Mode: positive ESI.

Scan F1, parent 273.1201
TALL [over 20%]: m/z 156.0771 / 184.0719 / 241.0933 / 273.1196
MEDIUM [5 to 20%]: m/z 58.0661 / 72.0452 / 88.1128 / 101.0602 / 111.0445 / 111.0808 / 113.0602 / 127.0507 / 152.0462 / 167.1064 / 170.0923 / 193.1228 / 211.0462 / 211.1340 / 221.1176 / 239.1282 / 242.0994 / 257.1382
By mass alone: 88.1128 C5H14N+, 72.0452 C3H6NO+, 58.0661 C3H8N+. RT 1.8 min.

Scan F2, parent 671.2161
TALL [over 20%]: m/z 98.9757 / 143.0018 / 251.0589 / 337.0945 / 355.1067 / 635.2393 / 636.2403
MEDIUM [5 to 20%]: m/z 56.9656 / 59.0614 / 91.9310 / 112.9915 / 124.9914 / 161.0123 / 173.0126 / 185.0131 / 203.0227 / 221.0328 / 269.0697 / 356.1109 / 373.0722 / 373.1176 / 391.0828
Precursor loses HCl to 635.2393. By mass alone: 59.0614 C2H7N2+. RT 1.8 min.

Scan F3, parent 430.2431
TALL [over 20%]: m/z 115.0395 [C5H7O3+ from *C(=O)CCC(=O)OC] / 123.1172 [C9H15+] / 159.0655 [C7H11O4+ from *CCOC(=O)CCC(=O)OC] / 216.1234 [C10H18NO4+] / 430.2442 [C21H36NO8+ (precursor)]
MEDIUM [5 to 20%]: m/z 59.0613 / 81.0706 [C6H9+] / 84.0815 [C5H10N+ tetrahydropyridinium (piperidine type)] / 99.0447 [C5H7O2+] / 102.0920 [C5H12NO+] / 119.0860 [C9H11+] / 217.1267
SHORT [up to 5%]: m/z 67.0551 / 87.0446 / 88.1128 / 95.0861 / 107.0860 / 117.0700 / 135.0806 / 176.0918 / 242.1389 [C12H20NO4+] / 395.0545
Likely COC(=O)CCC(=O)OCCN1C(C)(C)CC(OC(=O)CCC(=O)OC)CC1(C)C (C21H35NO8, [M+H]+). Confidence 0.77. RT 1.9 min.
Candidates for C21H35NO8 [M+H]+, with the chance of each: COC(=O)CCC(=O)OCCN1C(C)(C)CC(OC(=O)CCC(=O)OC)CC1(C)C 0.77; something else 0.23

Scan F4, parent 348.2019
TALL [over 20%]: m/z 59.0613 / 88.1128 / 97.0655 [C6H9O+] / 99.0447 [C5H7O2+] / 113.0601 [C6H9O2+] / 188.0922 [C8H14NO4+]
MEDIUM [5 to 20%]: m/z 73.0656 [C4H9O+] / 91.9286 / 91.9344 / 95.0497 [C6H7O+] / 95.0863 [C7H11+] / 101.0605 [C5H9O2+] / 102.0558 / 115.0760 [C6H11O2+] / 123.0810 [C8H11O+] / 199.9852 / 227.9810 / 241.0974 / 255.1137 / 283.1090 / 306.1619 / 315.1330
Best ion formula, uncertain: C16H30NO7+. This scan alone may not settle the call. Confidence 0.83. RT 1.9 min.

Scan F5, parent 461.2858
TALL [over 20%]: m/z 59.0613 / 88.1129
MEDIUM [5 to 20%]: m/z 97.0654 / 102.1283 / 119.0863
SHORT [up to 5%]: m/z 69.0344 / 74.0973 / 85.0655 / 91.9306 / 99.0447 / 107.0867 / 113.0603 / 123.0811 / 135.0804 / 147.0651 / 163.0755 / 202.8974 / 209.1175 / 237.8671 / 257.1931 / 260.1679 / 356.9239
Candidate ion formulas, none certain: C22H41N2O8+ (86% of fragment height). By mass alone: 119.0863 C9H11+, 102.1283 C6H16N+, 88.1129 C5H14N+, 59.0613 C2H7N2+. RT 1.9 min.

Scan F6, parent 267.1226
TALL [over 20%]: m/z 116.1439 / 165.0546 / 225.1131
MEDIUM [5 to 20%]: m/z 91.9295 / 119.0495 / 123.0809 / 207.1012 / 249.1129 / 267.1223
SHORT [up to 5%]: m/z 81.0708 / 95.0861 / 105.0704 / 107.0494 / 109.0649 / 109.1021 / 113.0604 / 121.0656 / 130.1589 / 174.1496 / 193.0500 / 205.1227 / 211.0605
Likely formula C14H18O5 ([M+H]+, ion C14H19O5+). RT 1.9 min.

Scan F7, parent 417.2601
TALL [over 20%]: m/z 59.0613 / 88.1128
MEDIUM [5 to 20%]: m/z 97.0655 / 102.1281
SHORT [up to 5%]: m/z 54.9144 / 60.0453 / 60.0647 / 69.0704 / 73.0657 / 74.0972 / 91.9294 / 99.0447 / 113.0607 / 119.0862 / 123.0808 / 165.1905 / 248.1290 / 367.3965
Candidate ion formulas, none certain: C20H37N2O7+ (81% of fragment height). By mass alone: 102.1281 C6H16N+, 88.1128 C5H14N+, 59.0613 C2H7N2+. RT 1.9 min.

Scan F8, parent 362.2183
TALL [over 20%]: m/z 59.0612 / 97.0656 [C6H9O+] / 99.0448 [C5H7O2+] / 102.1283 / 129.0186 [C5H5O4+] / 185.0813 [C9H13O4+] / 285.0003 / 331.0076
MEDIUM [5 to 20%]: m/z 67.0550 [C5H7+] / 71.0500 [C4H7O+] / 91.9310 / 101.0603 [C5H9O2+] / 113.0601 [C6H9O2+] / 121.1017 [C9H13+] / 123.0808 [C8H11O+] / 130.0223 / 186.0841 / 229.9948 / 259.1542 [C13H23O5+] / 283.0044 / 321.1302 / 362.2190 [C17H32NO7+ (precursor)]
Best ion formula, uncertain: C17H32NO7+. Confidence 0.78. RT 2.0 min.

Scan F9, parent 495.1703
TALL [over 20%]: m/z 57.0708 [C4H9+] / 358.1086 [C16H22Cl2N3O2+] / 437.1942 / 442.1670 / 478.1426 [C21H31Cl3N3O3+ (NH3 lost)] / 495.1706 [C21H34Cl3N4O3+ (precursor)]
MEDIUM [5 to 20%]: m/z 59.0612 [C2H7N2+] / 83.0498 [C5H7O+] / 91.9322 / 195.0425 / 274.0503 [C11H14Cl2N3O+] / 310.0280 [C11H15Cl3N3O+] / 323.1393 [C13H25Cl2N4O+] / 344.3174 / 368.0931 / 388.3445 / 394.0850 [C16H23Cl3N3O2+] / 404.0694 / 406.1900 [C20H34Cl2NO3+ (CClN3 lost)] / 443.1697 / 460.1316 [C21H29Cl3N3O2+ (H2O + NH3 lost)] / 479.1473
Likely formula C21H30Cl3N3O3 ([M+NH4]+, ion C21H34Cl3N4O3+). Confidence 0.85. RT 2.2 min.
Candidates for C21H30Cl3N3O3 [M+NH4]+, with the chance of each: CC(C)(C)C(=O)Nc1c(Cl)c(NC(=O)C(C)(C)C)c(Cl)c(NC(=O)C(C)(C)C)c1Cl (in silico) 0.21; something else 0.79

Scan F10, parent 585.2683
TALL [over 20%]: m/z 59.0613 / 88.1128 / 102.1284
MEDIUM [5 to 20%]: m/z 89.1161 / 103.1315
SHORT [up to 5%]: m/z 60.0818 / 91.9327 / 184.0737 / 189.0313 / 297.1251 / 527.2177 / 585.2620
By mass alone: 102.1284 C6H16N+, 88.1128 C5H14N+, 59.0613 C2H7N2+. RT 2.2 min.

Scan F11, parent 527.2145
TALL [over 20%]: m/z 59.0613 / 83.0499 [C5H7O+] / 127.0158 [C2H8O4P+] / 189.0315 [C7H10O4P+] / 227.0679 [C7H16O6P+] / 241.0618 [C11H14O4P+] / 245.0940 [C11H18O4P+] / 401.2100 [C20H34O6P+] / 527.2173 [C22H41O10P2+ (precursor)]
MEDIUM [5 to 20%]: m/z 57.0708 [C4H9+] / 71.0499 [C4H7O+] / 101.0605 [C5H9O2+] / 114.1031 / 117.0106 / 119.0861 [C9H11+] / 175.0162 [C6H8O4P+] / 197.0578 [C6H14O5P+] / 332.1346 / 434.1582 / 466.1845 / 487.1630
SHORT [up to 5%]: m/z 179.0471 [C6H12O4P+]
Likely formula C22H40O10P2 ([M+H]+, ion C22H41O10P2+). Confidence 0.88. RT 2.2 min.
Candidates for C22H40O10P2 [M+H]+, with the chance of each: COP(=O)(OC)OCC(CO)(CO)COP(=O)(OC)Oc1ccc(C(C)(C)C)cc1C(C)(C)C (in silico) 0.13; COP(=O)(OC)OCC(CO)(CO)COP(=O)(OC)Oc1c(C(C)(C)C)cccc1C(C)(C)C (in silico) 0.04; something else 0.83

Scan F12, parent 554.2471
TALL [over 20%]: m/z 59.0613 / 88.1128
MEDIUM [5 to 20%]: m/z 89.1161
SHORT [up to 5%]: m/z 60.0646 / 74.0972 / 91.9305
By mass alone: 88.1128 C5H14N+, 59.0613 C2H7N2+. RT 2.2 min.

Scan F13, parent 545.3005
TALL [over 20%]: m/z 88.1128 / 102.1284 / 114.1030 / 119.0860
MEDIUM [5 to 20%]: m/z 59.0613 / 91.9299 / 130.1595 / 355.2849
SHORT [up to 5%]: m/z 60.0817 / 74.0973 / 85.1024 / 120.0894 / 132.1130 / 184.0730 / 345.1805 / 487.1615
By mass alone: 130.1595 C8H20N+, 119.0860 C9H11+, 102.1284 C6H16N+, 88.1128 C5H14N+, 59.0613 C2H7N2+. RT 2.3 min.

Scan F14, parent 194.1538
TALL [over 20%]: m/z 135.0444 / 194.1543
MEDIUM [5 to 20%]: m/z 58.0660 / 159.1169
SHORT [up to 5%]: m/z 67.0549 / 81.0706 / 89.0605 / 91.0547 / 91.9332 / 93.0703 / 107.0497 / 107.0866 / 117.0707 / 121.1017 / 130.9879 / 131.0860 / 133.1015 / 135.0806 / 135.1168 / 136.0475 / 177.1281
Likely formula C12H19NO ([M+H]+, ion C12H20NO+). RT 2.3 min.

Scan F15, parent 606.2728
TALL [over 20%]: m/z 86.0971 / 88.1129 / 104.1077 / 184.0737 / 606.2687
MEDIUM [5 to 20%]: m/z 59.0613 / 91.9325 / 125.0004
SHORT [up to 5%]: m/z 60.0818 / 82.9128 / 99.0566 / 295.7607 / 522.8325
By mass alone: 104.1077 C5H14NO+, 88.1129 C5H14N+, 86.0971 C5H12N+, 59.0613 C2H7N2+. Often a marker: 104.1077 (choline); isomers are possible. RT 2.4 min.

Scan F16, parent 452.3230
TALL [over 20%]: m/z 59.0613 / 89.0604 [C4H9O2+] / 119.0859 [C9H11+] / 145.1224 [C8H17O2+] / 155.0706 [C8H11O3+] / 163.1329 [C8H19O3+] / 317.1965
MEDIUM [5 to 20%]: m/z 73.0293 [C3H5O2+] / 80.9486 / 88.0763 / 101.0970 [C6H13O+] / 120.0896 / 135.0806 [C9H11O+] / 217.1077 [C10H17O5+] / 435.2958 [C22H43O8+ (NH3 lost)] / 444.9177
SHORT [up to 5%]: m/z 83.0863 [C6H11+]
Tentatively Bis[2-(2-butoxyethoxy)ethyl] hexandioate, CCCCOCCOCCOC(=O)CCCCC(=O)OCCOCCOCCCC (C22H42O8, [M+NH4]+). Confidence 0.61. RT 2.5 min.
Candidates for C22H42O8 [M+NH4]+, with the chance of each: Bis[2-(2-butoxyethoxy)ethyl] hexandioate, CCCCOCCOCCOC(=O)CCCCC(=O)OCCOCCOCCCC 0.61; bis[2-(2-butoxyethoxy)ethyl] 2-methylpentanedioate, CCCCOCCOCCOC(=O)CCC(C)C(=O)OCCOCCOCCCC 0.04; bis[2-[2-(2-methylpropoxy)ethoxy]ethyl] hexanedioate, CC(C)COCCOCCOC(=O)CCCCC(=O)OCCOCCOCC(C)C 0.04; bis[2-(2-butoxyethoxy)ethyl] 2-propylpropanedioate, CCCCOCCOCCOC(=O)C(CCC)C(=O)OCCOCCOCCCC 0.03; bis[2-(2-butoxyethoxy)ethyl] 3-methylpentanedioate, CCCCOCCOCCOC(=O)CC(C)CC(=O)OCCOCCOCCCC 0.03; something else 0.25

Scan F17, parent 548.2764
TALL [over 20%]: m/z 59.0613 / 93.0707 [C7H9+] / 120.9664 / 164.0084 [C2H8NNaO4P+] / 385.2753 / 407.2559 / 505.2336 [C25H39NaO7P+ (C2H5N lost)] / 548.2760 [C27H44NNaO7P+ (precursor)]
MEDIUM [5 to 20%]: m/z 67.0551 [C5H7+] / 79.0552 [C6H7+] / 80.9488 / 81.0706 [C6H9+] / 91.0549 [C7H7+] / 91.9299 / 95.0861 [C7H11+] / 98.8918 / 102.1285 [C6H16N+] / 119.0860 [C9H11+] / 131.0871 [C10H11+] / 145.9988 [C2H6NNaO3P+] / 158.8536 / 353.1690
Composition C27H44NNaO7P+; not identified further. Confidence 0.99. RT 3.0 min.

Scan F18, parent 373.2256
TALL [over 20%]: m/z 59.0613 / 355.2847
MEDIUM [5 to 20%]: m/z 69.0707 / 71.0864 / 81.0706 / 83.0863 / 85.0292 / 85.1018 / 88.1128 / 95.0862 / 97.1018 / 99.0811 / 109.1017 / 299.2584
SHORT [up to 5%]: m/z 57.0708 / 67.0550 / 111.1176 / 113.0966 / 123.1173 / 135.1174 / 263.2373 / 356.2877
Best ion formula, uncertain: C19H33O7+. The call may need more than this one scan. Much of the strong signal is not assigned to this ion. RT 3.0 min.

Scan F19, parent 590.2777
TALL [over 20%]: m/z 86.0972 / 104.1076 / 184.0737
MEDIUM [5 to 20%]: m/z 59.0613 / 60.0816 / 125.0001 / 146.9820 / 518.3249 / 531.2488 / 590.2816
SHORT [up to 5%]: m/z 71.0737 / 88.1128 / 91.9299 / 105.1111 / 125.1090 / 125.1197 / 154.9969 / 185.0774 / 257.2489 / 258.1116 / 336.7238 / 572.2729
By mass alone: 104.1076 C5H14NO+, 86.0972 C5H12N+, 60.0816 C3H10N+, 59.0613 C2H7N2+. Often a marker: 104.1076 (choline); isomers are possible. RT 3.0 min.

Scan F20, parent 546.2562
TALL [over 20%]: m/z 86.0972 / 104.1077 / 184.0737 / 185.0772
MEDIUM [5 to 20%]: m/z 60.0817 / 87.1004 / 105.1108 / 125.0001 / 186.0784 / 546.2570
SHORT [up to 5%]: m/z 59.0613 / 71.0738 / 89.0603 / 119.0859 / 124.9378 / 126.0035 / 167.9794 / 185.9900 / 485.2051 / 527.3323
By mass alone: 104.1077 C5H14NO+, 86.0972 C5H12N+, 60.0817 C3H10N+. Often a marker: 104.1077 (choline); isomers are possible. RT 3.2 min.

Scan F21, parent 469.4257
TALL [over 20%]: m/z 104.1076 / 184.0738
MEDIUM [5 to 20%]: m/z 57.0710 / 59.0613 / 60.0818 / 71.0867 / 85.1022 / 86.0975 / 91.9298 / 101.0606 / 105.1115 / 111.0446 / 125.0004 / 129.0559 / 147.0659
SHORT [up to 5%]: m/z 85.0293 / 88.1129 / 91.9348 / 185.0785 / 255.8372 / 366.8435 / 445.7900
By mass alone: 104.1076 C5H14NO+, 86.0975 C5H12N+, 85.1022 C6H13+, 71.0867 C5H11+, 60.0818 C3H10N+, 59.0613 C2H7N2+, 57.0710 C4H9+. Often a marker: 104.1076 (choline); isomers are possible. RT 3.2 min.

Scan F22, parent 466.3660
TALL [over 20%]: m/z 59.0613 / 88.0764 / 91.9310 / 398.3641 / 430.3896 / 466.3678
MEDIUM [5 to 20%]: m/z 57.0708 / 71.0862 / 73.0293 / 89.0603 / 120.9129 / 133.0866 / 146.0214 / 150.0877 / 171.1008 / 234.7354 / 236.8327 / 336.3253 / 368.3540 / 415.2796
Precursor loses HCl to 430.3896. By mass alone: 89.0603 C4H9O2+, 88.0764 C4H10NO+, 73.0293 C3H5O2+, 71.0862 C5H11+, 59.0613 C2H7N2+, 57.0708 C4H9+. RT 3.3 min.

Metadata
Source: Homo sapiens
MS platform: Q-Exactive
Preparation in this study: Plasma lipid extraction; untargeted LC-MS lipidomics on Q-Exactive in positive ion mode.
Clinical group: early-stage lung cancer
Method: positive mode LC-MS, Q-Exactive
Material: plasma
Project: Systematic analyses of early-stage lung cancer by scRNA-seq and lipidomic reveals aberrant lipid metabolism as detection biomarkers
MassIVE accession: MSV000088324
